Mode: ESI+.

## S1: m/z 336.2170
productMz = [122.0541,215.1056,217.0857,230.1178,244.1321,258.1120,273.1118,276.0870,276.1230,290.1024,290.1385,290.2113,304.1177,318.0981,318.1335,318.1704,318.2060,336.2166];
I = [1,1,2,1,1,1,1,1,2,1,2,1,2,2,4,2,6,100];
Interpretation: Best ion formula, uncertain: C19H30NO4+. Observed at 230 s.

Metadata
Instrument: Orbitrap Fusion Lumos
This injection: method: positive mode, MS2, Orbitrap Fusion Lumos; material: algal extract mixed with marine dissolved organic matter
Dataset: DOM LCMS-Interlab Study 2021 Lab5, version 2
